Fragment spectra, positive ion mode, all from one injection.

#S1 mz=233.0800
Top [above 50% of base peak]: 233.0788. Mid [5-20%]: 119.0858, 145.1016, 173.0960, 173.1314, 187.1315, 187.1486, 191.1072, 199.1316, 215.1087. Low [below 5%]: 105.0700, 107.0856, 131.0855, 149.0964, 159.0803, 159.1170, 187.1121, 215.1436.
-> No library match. No formula scored well. Precursor loses C2H2O3 to 159.0803. Small ions: 149.0964 C10H13O+, 145.1016 C11H13+, 131.0855 C10H11+, 119.0858 C9H11+, 107.0856 C8H11+, 105.0700 C8H9+. Eluted at 455 s.

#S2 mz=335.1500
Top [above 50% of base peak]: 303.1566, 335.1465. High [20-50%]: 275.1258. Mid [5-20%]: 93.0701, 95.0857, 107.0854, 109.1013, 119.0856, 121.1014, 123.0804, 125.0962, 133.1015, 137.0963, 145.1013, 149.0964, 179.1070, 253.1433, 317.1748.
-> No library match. No formula scored well. Small ions: 149.0964 C10H13O+, 145.1013 C11H13+, 137.0963 C9H13O+, 133.1015 C10H13+, 125.0962 C8H13O+, 123.0804 C8H11O+, 121.1014 C9H13+, 119.0856 C9H11+, 109.1013 C8H13+, 107.0854 C8H11+, 95.0857 C7H11+, 93.0701 C7H9+. Eluted at 451 s.

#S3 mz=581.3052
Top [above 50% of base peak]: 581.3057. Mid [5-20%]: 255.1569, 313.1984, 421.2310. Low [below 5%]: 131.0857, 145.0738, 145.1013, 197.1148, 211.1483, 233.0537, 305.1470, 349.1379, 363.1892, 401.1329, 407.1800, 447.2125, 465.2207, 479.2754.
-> Best ion formula, uncertain: C27H46N2NaO10+. Eluted at 476 s.
Peak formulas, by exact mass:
- 131.0857 C10H11+
- 145.0738 C7H10N2Na+
- 145.1013 C11H13+
- 197.1148 C9H18NaO3+
- 211.1483 C16H19+
- 233.0537 C9H10N2NaO4+
- 255.1569 C12H24NaO4+
- 305.1470 C14H22N2NaO4+
- 313.1984 C15H30NaO5+
- 349.1379 C15H22N2NaO6+
- 363.1892 C17H28N2NaO5+
- 401.1329 C17H23NO10+•
- 407.1800 C18H28N2NaO7+
- 421.2310 C20H34N2NaO6+
- 465.2207 C21H34N2NaO8+
- 479.2754 C25H39N2O7+
- 581.3057 C27H46N2NaO10+ precursor

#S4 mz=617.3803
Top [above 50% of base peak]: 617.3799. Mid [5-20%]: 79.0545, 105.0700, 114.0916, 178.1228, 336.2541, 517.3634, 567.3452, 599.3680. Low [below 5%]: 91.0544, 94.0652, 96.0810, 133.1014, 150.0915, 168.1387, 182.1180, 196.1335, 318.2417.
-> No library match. Formula candidates: C34H53N2O8+ (score 0.88, explains 92%). The first would be C34H52N2O8 as [M+H]+. Under C34H53N2O8+: assigned ions: 599.3680 C34H51N2O7+, 567.3452 C33H47N2O6+, 517.3634 C30H49N2O5+, 336.2541 C20H34NO3+, 196.1335 C11H18NO2+, 182.1180 C10H16NO2+, 178.1228 C11H16NO+, 168.1387 C10H18NO+, 150.0915 C9H12NO+, 133.1014 C10H13+, 114.0916 C6H12NO+, 105.0700 C8H9+, 96.0810 C6H10N+, 94.0652 C6H8N+, 91.0544 C7H7+, 79.0545 C6H7+. Eluted at 471 s.

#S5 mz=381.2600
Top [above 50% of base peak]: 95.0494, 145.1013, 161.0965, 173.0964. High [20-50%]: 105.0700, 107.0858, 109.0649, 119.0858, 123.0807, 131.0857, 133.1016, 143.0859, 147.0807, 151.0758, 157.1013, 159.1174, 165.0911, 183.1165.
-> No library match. No formula scored well. Small ions: 165.0911 C10H13O2+, 159.1174 C12H15+, 157.1013 C12H13+, 151.0758 C9H11O2+, 145.1013 C11H13+, 143.0859 C11H11+, 133.1016 C10H13+, 131.0857 C10H11+, 123.0807 C8H11O+, 119.0858 C9H11+, 109.0649 C7H9O+, 107.0858 C8H11+, 105.0700 C8H9+, 95.0494 C6H7O+. Eluted at 457 s.

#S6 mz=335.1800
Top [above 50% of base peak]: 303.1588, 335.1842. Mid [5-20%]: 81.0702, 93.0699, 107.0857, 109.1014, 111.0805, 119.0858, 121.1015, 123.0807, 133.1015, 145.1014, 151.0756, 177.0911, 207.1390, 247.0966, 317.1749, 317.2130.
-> Best ion formula, uncertain: C17H28NaO5+. Eluted at 460 s.
Peak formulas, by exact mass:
- 81.0702 C6H9+
- 93.0699 C7H9+
- 107.0857 C8H11+
- 109.1014 C8H13+
- 111.0805 C7H11O+
- 119.0858 C9H11+
- 121.1015 C9H13+
- 123.0807 C8H11O+
- 133.1015 C10H13+
- 145.1014 C11H13+
- 151.0756 C9H11O2+
- 177.0911 C11H13O2+
- 207.1390 C13H19O2+
- 335.1842 C17H28NaO5+ precursor

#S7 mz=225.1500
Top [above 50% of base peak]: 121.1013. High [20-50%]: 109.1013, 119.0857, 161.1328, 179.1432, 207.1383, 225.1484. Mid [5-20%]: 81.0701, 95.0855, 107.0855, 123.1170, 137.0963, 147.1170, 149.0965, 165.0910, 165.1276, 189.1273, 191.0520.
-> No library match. No formula scored well. Small ions: 165.1276 C11H17O+, 161.1328 C12H17+, 149.0965 C10H13O+, 147.1170 C11H15+, 137.0963 C9H13O+, 123.1170 C9H15+, 121.1013 C9H13+, 119.0857 C9H11+, 109.1013 C8H13+, 107.0855 C8H11+, 95.0855 C7H11+, 81.0701 C6H9+. Eluted at 455 s.

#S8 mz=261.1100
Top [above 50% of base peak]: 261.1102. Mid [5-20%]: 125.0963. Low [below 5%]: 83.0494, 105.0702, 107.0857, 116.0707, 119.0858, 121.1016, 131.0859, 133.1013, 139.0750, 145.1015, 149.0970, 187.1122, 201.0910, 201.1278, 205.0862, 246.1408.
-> Ion C13H18NaO4+, likely [M+Na]+ of C13H18O4; structure open. This scan alone may not settle the call. Eluted at 454 s.
Peak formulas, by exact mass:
- 83.0494 C5H7O+
- 105.0702 C8H9+
- 107.0857 C8H11+
- 119.0858 C9H11+
- 121.1016 C9H13+
- 125.0963 C8H13O+
- 131.0859 C10H11+
- 133.1013 C10H13+
- 139.0750 C8H11O2+
- 145.1015 C11H13+
- 149.0970 C10H13O+
- 187.1122 C13H15O+ loss of H3NaO3
- 201.0910 C13H13O2+ loss of H5NaO2
- 205.0862 C12H13O3+ loss of CH5NaO
- 261.1102 C13H18NaO4+ precursor

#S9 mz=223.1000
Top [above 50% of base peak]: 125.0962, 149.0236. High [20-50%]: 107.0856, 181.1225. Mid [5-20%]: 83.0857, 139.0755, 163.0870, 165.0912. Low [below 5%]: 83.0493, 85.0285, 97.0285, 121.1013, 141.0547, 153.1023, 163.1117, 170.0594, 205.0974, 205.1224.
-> Best ion formula, uncertain: C9H19O4S+. This spectrum alone may not be enough to confirm it. Eluted at 477 s.

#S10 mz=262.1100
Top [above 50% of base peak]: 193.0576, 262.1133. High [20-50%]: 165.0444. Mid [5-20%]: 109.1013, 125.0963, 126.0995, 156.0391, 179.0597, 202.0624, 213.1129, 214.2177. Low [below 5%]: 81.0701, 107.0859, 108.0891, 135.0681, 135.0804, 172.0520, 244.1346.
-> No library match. No formula scored well. Small ions: 125.0963 C8H13O+, 109.1013 C8H13+, 107.0859 C8H11+, 81.0701 C6H9+. Eluted at 454 s.

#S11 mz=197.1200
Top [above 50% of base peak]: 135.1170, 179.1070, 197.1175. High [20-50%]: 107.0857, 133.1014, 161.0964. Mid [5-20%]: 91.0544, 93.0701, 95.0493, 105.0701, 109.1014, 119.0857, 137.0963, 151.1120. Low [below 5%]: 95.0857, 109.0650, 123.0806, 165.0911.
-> Ion C11H17O3+, likely [M+H]+ of C11H16O3; structure open. Eluted at 453 s.
Peak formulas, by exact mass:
- 91.0544 C7H7+
- 93.0701 C7H9+
- 95.0493 C6H7O+
- 95.0857 C7H11+
- 105.0701 C8H9+ loss of C3H8O3
- 107.0857 C8H11+ loss of C3H6O3
- 109.1014 C8H13+ loss of C3H4O3
- 119.0857 C9H11+ loss of C2H6O3
- 123.0806 C8H11O+ loss of C3H6O2
- 133.1014 C10H13+ loss of CH2O2 + H2O
- 135.1170 C10H15+ loss of CH2O3
- 137.0963 C9H13O+ loss of C2H4O2
- 151.1120 C10H15O+ loss of CH2O2
- 161.0964 C11H13O+ loss of 2 H2O
- 165.0911 C10H13O2+ loss of CH4O
- 179.1070 C11H15O2+ loss of H2O
- 197.1175 C11H17O3+ precursor
Chance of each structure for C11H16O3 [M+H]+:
- Loliolide, CC1(C)CC(O)CC2(C)OC(=O)C=C12, p=29%
- something else, p=71%

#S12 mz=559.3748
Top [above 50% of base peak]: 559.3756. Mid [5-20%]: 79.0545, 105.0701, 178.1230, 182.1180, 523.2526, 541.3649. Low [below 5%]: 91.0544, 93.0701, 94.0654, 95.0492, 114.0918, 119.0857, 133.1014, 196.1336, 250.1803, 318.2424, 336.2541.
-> Best ion formula, uncertain: C32H51N2O6+. This scan alone may not settle the call. Eluted at 455 s.
Peak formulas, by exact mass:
- 79.0545 C6H7+
- 91.0544 C7H7+
- 93.0701 C7H9+
- 94.0654 C6H8N+
- 95.0492 C6H7O+
- 105.0701 C8H9+
- 114.0918 C6H12NO+
- 119.0857 C9H11+
- 133.1014 C10H13+
- 178.1230 C11H16NO+
- 182.1180 C10H16NO2+
- 196.1336 C11H18NO2+
- 250.1803 C15H24NO2+
- 318.2424 C20H32NO2+
- 336.2541 C20H34NO3+
- 541.3649 C32H49N2O5+ loss of H2O
- 559.3756 C32H51N2O6+ precursor

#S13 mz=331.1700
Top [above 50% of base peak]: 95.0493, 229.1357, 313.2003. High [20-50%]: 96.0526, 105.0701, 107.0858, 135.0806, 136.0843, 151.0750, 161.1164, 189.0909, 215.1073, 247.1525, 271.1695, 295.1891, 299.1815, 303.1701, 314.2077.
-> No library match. No formula scored well. Small ions: 135.0806 C9H11O+, 107.0858 C8H11+, 105.0701 C8H9+, 95.0493 C6H7O+. Eluted at 448 s.

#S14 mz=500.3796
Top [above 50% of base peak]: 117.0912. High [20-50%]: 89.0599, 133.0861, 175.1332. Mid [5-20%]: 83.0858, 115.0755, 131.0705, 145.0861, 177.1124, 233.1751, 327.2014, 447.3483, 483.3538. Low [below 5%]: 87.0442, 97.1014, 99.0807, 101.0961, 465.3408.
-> [M+NH4]+ of C24H50O9; probably PPG (8), CC(O)COC(C)COC(C)COC(C)COC(C)COC(C)COC(C)COC(C)CO or a near isomer. Eluted at 466 s.
Peak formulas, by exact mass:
- 83.0858 C6H11+
- 89.0599 C4H9O2+
- 99.0807 C6H11O+
- 115.0755 C6H11O2+
- 117.0912 C6H13O2+
- 131.0705 C6H11O3+
- 133.0861 C6H13O3+
- 145.0861 C7H13O3+
- 175.1332 C9H19O3+
- 177.1124 C8H17O4+
- 233.1751 C12H25O4+
- 327.2014 C14H31O8+
- 483.3538 C24H51O9+ loss of NH3
Chance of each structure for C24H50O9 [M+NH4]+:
- PPG (8), CC(O)COC(C)COC(C)COC(C)COC(C)COC(C)COC(C)COC(C)CO, p=46%
- CC(O)COC(C)COC(C)COC(C)COCC(C)OCC(C)OCC(C)OCC(C)O, p=11%
- OCCCOCCCOCCCOCCCOCCCOCCCOCCCOCCCO, p=7%
- something else, p=36%

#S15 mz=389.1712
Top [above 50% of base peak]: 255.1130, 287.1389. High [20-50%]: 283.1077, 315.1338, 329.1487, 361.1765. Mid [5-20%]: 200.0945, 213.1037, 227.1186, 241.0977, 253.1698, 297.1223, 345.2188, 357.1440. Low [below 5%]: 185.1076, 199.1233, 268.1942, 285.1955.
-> Ion C20H25N2O6+, likely [M+H]+ of C20H24N2O6; structure open. Eluted at 461 s.
Peak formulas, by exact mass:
- 199.1233 C13H15N2+
- 227.1186 C14H15N2O+
- 241.0977 C14H13N2O2+
- 253.1698 C17H21N2+
- 255.1130 C15H15N2O2+
- 283.1077 C16H15N2O3+
- 287.1389 C16H19N2O3+
- 315.1338 C17H19N2O4+ loss of C3H6O2
- 357.1440 C19H21N2O5+ loss of CH4O
- 361.1765 C19H25N2O5+ loss of CO

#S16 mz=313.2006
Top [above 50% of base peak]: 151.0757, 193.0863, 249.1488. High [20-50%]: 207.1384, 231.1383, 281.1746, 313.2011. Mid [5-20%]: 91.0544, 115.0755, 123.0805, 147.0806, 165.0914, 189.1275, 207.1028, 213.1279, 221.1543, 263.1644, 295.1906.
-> Ion C17H29O5+, likely [M+H]+ of C17H28O5; structure open. Eluted at 459 s.
Peak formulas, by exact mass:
- 91.0544 C7H7+
- 115.0755 C6H11O2+
- 123.0805 C8H11O+
- 147.0806 C10H11O+
- 151.0757 C9H11O2+
- 165.0914 C10H13O2+
- 207.1384 C13H19O2+
- 213.1279 C15H17O+
- 221.1543 C14H21O2+ loss of C3H8O3
- 231.1383 C15H19O2+ loss of C2H10O3
- 249.1488 C15H21O3+ loss of C2H8O2
- 263.1644 C16H23O3+ loss of CH6O2
- 281.1746 C16H25O4+ loss of CH4O
- 295.1906 C17H27O4+ loss of H2O
- 313.2011 C17H29O5+ precursor
Chance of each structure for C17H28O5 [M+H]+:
- Arteether, CCOC1OC2OC3(C)CCC4C(C)CCC(C1C)C24OO3, p=11%
- methyl 9-(2-methoxy-3,4-dimethyl-5-oxofuran-2-yl)nonanoate, COC(=O)CCCCCCCCC1(OC)OC(=O)C(C)=C1C, p=10%
- something else, p=79%

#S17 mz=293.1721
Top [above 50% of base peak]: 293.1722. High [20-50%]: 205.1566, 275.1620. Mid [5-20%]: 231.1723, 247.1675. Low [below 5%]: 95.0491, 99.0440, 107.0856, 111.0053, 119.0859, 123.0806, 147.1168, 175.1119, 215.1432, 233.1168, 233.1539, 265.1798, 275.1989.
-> Ion C15H26NaO4+, likely [M+Na]+ of C15H26O4; structure open. Eluted at 468 s.
Peak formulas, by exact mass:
- 111.0053 C3H4NaO3+
- 119.0859 C9H11+
- 123.0806 C8H11O+
- 147.1168 C11H15+
- 205.1566 C12H22NaO+ loss of C3H4O3
- 231.1723 C14H24NaO+ loss of CH2O3
- 233.1539 C15H21O2+ loss of H5NaO2
- 247.1675 C14H24NaO2+ loss of CH2O2
- 275.1620 C15H24NaO3+ loss of H2O
- 293.1722 C15H26NaO4+ precursor

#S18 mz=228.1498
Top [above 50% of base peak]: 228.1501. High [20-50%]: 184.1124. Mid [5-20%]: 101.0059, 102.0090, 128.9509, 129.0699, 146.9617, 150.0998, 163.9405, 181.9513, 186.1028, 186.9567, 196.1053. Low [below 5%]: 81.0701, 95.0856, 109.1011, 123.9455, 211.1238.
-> Best ion formula, uncertain: C14H18N3+. This scan alone may not settle the call. Eluted at 472 s.

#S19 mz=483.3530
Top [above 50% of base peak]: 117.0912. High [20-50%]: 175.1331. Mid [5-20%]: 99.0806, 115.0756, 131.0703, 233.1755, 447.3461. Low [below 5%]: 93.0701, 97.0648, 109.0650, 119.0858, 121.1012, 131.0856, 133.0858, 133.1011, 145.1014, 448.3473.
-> [M+H]+ of C24H50O9; best candidate, uncertain: PPG (8), CC(O)COC(C)COC(C)COC(C)COC(C)COC(C)COC(C)COC(C)CO. Eluted at 467 s.
Peak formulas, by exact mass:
- 99.0806 C6H11O+
- 115.0756 C6H11O2+
- 117.0912 C6H13O2+
- 131.0703 C6H11O3+
- 175.1331 C9H19O3+
- 233.1755 C12H25O4+
Chance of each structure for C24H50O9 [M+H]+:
- PPG (8), CC(O)COC(C)COC(C)COC(C)COC(C)COC(C)COC(C)COC(C)CO, p=60%
- CC(O)COC(C)COC(C)COC(C)COCC(C)OCC(C)OCC(C)OCC(C)O, p=6%
- OCCCOCCCOCCCOCCCOCCCOCCCOCCCOCCCO, p=6%
- something else, p=28%

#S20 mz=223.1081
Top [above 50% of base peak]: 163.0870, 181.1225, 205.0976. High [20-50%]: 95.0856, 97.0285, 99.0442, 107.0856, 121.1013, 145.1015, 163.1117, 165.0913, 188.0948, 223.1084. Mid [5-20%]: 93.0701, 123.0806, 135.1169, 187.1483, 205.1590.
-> Best ion formula, uncertain: C11H15N2O3+. Eluted at 462 s.
Peak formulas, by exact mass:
- 93.0701 C7H9+
- 95.0856 C7H11+
- 97.0285 C5H5O2+
- 99.0442 C5H7O2+
- 107.0856 C8H11+
- 121.1013 C9H13+
- 123.0806 C8H11O+
- 135.1169 C10H15+ loss of CN2O3
- 163.0870 C9H11N2O+ loss of C2H4O2
- 188.0948 C11H12N2O+•
- 205.0976 C11H13N2O2+ loss of H2O
- 223.1084 C11H15N2O3+ precursor

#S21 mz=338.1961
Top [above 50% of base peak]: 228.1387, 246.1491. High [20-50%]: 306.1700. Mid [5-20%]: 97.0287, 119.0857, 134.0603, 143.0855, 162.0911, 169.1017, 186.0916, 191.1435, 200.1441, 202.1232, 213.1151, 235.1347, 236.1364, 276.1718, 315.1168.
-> Best ion formula, uncertain: C18H28NO5+. Another ion of the same compound would help confirm this. Eluted at 454 s.
Peak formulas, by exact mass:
- 97.0287 C5H5O2+
- 119.0857 C9H11+
- 143.0855 C11H11+
- 162.0911 C10H12NO+
- 169.1017 C13H13+
- 191.1435 C13H19O+
- 200.1441 C14H18N+
- 202.1232 C13H16NO+
- 228.1387 C15H18NO+
- 246.1491 C15H20NO2+ loss of C3H8O3
- 306.1700 C17H24NO4+ loss of CH4O

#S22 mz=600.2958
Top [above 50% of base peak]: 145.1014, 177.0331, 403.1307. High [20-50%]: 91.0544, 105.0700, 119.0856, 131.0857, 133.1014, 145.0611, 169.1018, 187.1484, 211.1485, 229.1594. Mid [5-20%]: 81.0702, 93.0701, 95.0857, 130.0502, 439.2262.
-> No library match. No formula scored well. Small ions: 169.1018 C13H13+, 145.1014 C11H13+, 145.0611 C5H9N2O3+, 133.1014 C10H13+, 131.0857 C10H11+, 130.0502 C5H8NO3+, 119.0856 C9H11+, 105.0700 C8H9+, 95.0857 C7H11+, 93.0701 C7H9+, 91.0544 C7H7+, 81.0702 C6H9+. Eluted at 473 s.

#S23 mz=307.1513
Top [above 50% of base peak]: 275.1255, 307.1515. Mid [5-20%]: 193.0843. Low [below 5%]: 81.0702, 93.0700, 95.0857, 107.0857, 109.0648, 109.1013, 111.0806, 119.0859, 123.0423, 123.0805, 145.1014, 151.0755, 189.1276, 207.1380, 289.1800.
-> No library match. No formula scored well. Precursor loses CH4O to 275.1255. Eluted at 458 s.

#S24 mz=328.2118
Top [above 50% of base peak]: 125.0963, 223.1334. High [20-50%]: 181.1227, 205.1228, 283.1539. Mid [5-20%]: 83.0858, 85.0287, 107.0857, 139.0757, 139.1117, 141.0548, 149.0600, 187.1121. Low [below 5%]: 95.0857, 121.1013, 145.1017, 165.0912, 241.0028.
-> Ion C17H30NO5+, likely [M+NH4]+ of C17H26O5; structure open. Eluted at 477 s.
Peak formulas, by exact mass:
- 83.0858 C6H11+
- 85.0287 C4H5O2+
- 107.0857 C8H11+
- 125.0963 C8H13O+
- 139.0757 C8H11O2+
- 139.1117 C9H15O+
- 141.0548 C7H9O3+
- 145.1017 C11H13+
- 149.0600 C9H9O2+
- 165.0912 C10H13O2+
- 181.1227 C11H17O2+
- 223.1334 C13H19O3+
- 283.1539 C15H23O5+ loss of C2H7N

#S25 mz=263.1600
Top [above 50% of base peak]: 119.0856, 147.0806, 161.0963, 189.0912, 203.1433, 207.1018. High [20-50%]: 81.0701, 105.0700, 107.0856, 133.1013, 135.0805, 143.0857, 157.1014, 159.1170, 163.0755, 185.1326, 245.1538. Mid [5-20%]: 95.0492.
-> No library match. No formula scored well. Small ions: 107.0856 C8H11+, 95.0492 C6H7O+, 81.0701 C6H9+. Eluted at 451 s.

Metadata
Source: Pseudo-nitzschia galaxiae
Mass spectrometer: Q-Exactive
Study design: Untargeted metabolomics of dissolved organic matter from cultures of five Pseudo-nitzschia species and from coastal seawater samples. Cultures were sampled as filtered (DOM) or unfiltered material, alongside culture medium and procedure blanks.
Extract: unfiltered
Material: culture dissolved organic matter
Title: Pseudonitzschia Metabolomes
Keywords: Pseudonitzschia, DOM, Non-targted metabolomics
